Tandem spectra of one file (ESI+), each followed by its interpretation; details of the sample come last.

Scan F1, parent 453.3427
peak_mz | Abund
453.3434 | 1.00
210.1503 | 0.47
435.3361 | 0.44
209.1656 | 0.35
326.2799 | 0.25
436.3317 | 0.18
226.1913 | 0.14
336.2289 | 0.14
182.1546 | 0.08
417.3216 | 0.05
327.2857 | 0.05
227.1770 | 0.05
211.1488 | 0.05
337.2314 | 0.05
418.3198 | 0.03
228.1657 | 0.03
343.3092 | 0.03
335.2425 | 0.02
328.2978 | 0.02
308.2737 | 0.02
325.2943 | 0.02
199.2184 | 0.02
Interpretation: Ion formula C24H45N4O4+; adduct and structure open. Eluted at 197 s.

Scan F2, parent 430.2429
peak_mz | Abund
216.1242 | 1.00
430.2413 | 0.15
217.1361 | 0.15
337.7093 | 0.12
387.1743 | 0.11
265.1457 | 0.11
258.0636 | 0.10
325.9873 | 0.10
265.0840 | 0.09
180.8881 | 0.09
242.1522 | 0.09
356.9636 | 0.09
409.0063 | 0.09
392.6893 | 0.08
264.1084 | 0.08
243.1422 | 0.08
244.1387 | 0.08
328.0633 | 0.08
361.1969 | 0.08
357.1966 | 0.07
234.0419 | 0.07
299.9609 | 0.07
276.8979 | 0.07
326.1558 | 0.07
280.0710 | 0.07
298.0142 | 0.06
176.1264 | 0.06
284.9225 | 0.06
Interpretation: Ion formula C21H36NO8+; adduct and structure open. This scan alone may not settle the call. Eluted at 204 s.

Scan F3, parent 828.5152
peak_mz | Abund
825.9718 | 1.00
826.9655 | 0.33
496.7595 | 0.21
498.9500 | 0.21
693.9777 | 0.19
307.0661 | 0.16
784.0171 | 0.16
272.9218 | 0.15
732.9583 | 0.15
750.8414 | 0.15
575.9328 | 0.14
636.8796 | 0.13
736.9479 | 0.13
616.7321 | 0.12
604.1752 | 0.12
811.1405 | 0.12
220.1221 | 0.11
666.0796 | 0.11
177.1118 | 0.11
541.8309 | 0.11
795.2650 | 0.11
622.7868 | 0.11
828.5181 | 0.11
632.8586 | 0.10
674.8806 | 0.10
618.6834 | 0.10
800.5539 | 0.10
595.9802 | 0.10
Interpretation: Ion formula probably C36H78NO19+. This scan alone may not settle the call. Some main peaks are unassigned, so the spectrum may be mixed. Eluted at 224 s.

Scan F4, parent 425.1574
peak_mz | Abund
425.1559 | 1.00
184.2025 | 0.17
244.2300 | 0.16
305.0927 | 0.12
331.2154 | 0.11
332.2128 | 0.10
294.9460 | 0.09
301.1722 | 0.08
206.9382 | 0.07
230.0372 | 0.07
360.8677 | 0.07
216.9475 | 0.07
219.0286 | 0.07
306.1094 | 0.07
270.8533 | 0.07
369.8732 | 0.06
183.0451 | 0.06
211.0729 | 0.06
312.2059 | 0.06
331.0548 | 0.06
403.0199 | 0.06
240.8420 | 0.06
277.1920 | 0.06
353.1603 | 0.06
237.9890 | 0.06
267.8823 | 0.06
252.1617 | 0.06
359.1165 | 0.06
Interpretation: Ion formula probably C22H26NaO7+. Eluted at 313 s.

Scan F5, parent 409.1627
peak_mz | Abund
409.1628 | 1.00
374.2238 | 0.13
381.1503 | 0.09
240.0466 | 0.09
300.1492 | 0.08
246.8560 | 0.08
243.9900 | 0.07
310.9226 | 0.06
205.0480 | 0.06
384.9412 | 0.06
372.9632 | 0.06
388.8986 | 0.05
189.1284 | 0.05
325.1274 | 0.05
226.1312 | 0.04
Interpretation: Ion formula probably C22H26NaO6+. This scan alone may not settle the call. Eluted at 318 s.

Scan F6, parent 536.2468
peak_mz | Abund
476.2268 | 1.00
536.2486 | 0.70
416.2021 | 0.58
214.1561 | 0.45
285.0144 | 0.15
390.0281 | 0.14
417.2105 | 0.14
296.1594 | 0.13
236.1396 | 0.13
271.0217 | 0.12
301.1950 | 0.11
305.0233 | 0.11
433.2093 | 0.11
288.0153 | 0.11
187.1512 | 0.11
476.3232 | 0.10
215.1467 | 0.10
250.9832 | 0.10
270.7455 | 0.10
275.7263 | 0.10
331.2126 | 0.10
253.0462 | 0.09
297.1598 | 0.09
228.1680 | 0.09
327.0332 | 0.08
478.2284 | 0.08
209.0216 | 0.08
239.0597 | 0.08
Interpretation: Ion formula probably C25H39NNaO10+. This scan alone may not settle the call. Eluted at 340 s.
Peak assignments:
214.1561: C13H21NNa+
236.1396: C14H20O3+•
301.1950: C23H25+
331.2126: C17H31O6+
433.2093: C23H31NO7+•
536.2486: C25H39NNaO10+ (precursor)

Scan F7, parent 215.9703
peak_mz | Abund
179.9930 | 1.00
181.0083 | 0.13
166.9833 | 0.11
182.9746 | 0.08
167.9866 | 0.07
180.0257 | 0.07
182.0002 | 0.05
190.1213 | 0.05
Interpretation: Ion formula probably C8H7ClNS2+. Eluted at 345 s.
Peak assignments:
179.9930: C8H6NS2+ (loss of HCl)
Possible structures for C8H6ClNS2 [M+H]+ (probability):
2-(chloromethylsulfanyl)-1,3-benzothiazole, ClCSc1nc2ccccc2s1, p=31%
4-(chloromethyl)-2-thiophen-2-yl-1,3-thiazole, ClCc1csc(-c2cccs2)n1, p=3%
none of these, p=66%

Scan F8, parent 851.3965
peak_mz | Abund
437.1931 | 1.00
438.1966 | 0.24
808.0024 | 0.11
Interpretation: Ion formula probably C48H60NaO12+. Eluted at 350 s.
Peak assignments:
437.1931: C24H30NaO6+

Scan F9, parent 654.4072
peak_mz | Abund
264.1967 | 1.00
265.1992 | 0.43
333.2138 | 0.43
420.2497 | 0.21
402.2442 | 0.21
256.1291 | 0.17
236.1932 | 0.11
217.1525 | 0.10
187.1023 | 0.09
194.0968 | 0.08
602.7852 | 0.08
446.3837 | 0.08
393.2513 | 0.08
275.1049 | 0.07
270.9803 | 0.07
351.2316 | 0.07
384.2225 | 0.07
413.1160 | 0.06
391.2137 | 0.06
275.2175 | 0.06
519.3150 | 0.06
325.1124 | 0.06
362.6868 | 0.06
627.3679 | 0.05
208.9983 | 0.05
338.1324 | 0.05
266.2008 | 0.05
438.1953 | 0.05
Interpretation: C32H56N5O9+; most likely C32H55N5O9 as [M+H]+. No structure assigned. Eluted at 352 s.
Peak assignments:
194.0968: C14H12N+
256.1291: C11H18N3O4+
264.1967: C16H26NO2+
325.1124: C13H17N4O6+
333.2138: C14H29N4O5+
351.2316: C24H31O2+
402.2442: C15H36N3O9+
420.2497: C22H34N3O5+
Possible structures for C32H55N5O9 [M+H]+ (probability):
Stephensiolide E, CCCCCCC=CCCCC(=O)NC1C(=O)NC(CO)C(=O)NC(CO)C(=O)NC(C(C)C)C(=O)NC(C(C)C)C(=O)OC1C, p=38%
none of these, p=62%

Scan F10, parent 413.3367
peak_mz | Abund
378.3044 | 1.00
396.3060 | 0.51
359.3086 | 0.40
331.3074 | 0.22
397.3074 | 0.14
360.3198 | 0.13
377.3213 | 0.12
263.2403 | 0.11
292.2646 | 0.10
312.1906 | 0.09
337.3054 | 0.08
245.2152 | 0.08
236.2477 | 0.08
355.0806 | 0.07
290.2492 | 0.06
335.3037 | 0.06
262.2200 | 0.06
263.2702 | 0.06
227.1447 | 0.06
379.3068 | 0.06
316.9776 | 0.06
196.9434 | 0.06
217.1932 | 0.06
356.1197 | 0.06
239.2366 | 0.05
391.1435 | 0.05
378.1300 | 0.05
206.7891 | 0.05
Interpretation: Ion formula probably C23H45N2O4+. Eluted at 356 s.

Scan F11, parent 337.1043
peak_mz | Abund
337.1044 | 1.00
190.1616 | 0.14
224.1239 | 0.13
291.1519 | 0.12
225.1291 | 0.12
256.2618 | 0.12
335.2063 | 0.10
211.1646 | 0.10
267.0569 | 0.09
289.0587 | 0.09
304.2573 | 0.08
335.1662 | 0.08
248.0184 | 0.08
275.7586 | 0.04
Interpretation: Ion formula probably C18H18NaO5+. Another ion of the same compound would help confirm this. Eluted at 363 s.

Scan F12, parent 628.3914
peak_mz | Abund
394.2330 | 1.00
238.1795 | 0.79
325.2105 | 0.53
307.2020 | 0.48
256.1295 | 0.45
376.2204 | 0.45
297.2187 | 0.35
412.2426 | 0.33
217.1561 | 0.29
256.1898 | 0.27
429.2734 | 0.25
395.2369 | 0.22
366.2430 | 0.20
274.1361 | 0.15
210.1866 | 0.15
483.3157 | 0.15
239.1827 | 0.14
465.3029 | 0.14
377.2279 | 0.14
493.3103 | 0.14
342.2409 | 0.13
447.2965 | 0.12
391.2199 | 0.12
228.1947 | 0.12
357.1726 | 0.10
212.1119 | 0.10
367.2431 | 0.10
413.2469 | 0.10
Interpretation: [M+H]+ of C30H53N5O9; a weak lead is Stephensiolide C, CCCCCCCCCC(=O)NC1C(=O)NC(CO)C(=O)NC(CO)C(=O)NC(C(C)C)C(=O)NC(C(C)C)C(=O)OC1C or something close to it. Eluted at 367 s.
Peak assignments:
212.1119: C7H18NO6+
217.1561: C13H19N3+•
228.1947: C13H26NO2+
238.1795: C14H24NO2+
256.1295: C11H18N3O4+
256.1898: C14H26NO3+
274.1361: C6H20N5O7+
297.2187: C19H27N3+•
307.2020: C17H27N2O3+
367.2431: C16H35N2O7+
377.2279: C17H33N2O7+
394.2330: C20H32N3O5+
412.2426: C20H34N3O6+
429.2734: C22H39NO7+•
483.3157: C24H43N4O6+ (loss of C6H11NO3)
493.3103: C23H45N2O9+ (loss of C7H9N3)
Possible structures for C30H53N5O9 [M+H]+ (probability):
Stephensiolide C, CCCCCCCCCC(=O)NC1C(=O)NC(CO)C(=O)NC(CO)C(=O)NC(C(C)C)C(=O)NC(C(C)C)C(=O)OC1C, p=34%
none of these, p=66%

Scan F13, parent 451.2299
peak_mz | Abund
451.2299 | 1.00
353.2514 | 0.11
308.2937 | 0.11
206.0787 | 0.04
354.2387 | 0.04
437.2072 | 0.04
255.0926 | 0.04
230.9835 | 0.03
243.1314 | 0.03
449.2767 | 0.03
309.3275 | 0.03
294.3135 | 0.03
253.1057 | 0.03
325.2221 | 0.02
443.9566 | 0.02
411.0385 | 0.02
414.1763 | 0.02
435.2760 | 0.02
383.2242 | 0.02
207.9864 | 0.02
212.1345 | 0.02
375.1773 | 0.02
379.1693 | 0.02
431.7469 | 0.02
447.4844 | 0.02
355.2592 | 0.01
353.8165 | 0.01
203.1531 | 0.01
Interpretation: Ion formula probably C22H36NaO8+. Another ion of the same compound would help confirm this. Eluted at 376 s.

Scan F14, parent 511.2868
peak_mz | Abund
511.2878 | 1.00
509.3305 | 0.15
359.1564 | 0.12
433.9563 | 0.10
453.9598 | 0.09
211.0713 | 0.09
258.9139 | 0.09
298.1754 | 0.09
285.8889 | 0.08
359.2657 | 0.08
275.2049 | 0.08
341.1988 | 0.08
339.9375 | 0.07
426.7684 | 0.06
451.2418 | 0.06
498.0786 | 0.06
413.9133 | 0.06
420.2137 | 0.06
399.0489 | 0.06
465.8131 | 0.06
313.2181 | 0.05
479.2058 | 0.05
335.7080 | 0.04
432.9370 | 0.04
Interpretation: Ion formula probably C25H44NaO9+. Another ion of the same compound would help confirm this. Eluted at 377 s.

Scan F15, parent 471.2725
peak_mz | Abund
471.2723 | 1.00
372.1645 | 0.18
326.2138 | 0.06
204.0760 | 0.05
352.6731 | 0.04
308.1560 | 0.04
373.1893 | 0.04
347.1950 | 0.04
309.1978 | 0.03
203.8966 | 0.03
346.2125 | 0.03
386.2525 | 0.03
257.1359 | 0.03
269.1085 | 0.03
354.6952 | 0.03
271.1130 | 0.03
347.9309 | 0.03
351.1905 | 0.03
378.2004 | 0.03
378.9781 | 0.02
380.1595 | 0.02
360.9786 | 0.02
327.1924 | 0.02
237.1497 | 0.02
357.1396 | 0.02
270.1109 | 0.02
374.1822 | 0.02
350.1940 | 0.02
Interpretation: Ion formula probably C26H40NaO6+. This scan alone may not settle the call. Eluted at 378 s.

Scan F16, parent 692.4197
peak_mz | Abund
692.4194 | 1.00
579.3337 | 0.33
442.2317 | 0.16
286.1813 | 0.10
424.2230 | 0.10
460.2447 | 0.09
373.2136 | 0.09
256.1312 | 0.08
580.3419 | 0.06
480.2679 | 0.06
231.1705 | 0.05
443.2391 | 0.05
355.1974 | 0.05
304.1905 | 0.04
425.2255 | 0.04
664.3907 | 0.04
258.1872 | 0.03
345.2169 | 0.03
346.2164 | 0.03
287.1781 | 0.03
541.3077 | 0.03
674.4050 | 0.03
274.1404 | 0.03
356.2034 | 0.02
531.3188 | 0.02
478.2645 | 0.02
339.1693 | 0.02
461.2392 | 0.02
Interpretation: Ion formula probably C33H59N5NaO9+. Another ion of the same compound would help confirm this. Eluted at 382 s.
Peak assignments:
231.1705: C11H23N2O3+
256.1312: C14H19NNaO2+
304.1905: C18H26NO3+
339.1693: C20H23N2O3+
345.2169: C20H29N2O3+
346.2164: C24H28NO+
442.2317: C22H33N3NaO5+
460.2447: C24H37NaO7+•
541.3077: C25H46N2NaO9+ (loss of C8H13N3)
579.3337: C27H48N4NaO8+ (loss of C6H11NO)
580.3419: C27H49N4NaO8+•
664.3907: C31H55N5NaO9+ (loss of C2H4)
692.4194: C33H59N5NaO9+ (precursor)

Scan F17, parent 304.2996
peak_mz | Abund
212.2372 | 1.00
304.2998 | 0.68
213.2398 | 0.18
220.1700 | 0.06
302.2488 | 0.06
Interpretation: Ion formula C21H38N+; adduct and structure open. This scan alone may not settle the call. Eluted at 386 s.
Peak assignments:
212.2372: C14H30N+ (loss of C7H8)
304.2998: C21H38N+ (precursor)

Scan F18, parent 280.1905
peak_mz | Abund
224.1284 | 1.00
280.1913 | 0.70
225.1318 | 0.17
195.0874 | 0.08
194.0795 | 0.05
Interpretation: C16H26NO3+; most likely C16H25NO3 as [M+H]+. No structure assigned. This scan alone may not settle the call. Eluted at 388 s.
Peak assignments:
224.1284: C12H18NO3+ (loss of C4H8)
280.1913: C16H26NO3+ (precursor)

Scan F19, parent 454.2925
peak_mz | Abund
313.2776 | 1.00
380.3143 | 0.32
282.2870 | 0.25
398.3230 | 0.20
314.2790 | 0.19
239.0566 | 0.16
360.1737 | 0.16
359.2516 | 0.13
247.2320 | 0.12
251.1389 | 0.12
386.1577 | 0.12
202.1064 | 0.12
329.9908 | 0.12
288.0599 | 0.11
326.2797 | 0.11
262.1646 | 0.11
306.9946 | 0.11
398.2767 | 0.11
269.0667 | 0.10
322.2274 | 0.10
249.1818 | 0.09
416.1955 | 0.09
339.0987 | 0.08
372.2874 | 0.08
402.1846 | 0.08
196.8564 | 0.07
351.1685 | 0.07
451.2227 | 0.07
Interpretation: Ion formula probably C21H45NO7P+. Some main peaks are unassigned, so the spectrum may be mixed. Eluted at 389 s.

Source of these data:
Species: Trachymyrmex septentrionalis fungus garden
Acquired on: maXis
Extract: dichloromethane/methanol
Material: fungus garden
Method: C18 reversed phase, ESI, maXis Q-TOF
Dataset: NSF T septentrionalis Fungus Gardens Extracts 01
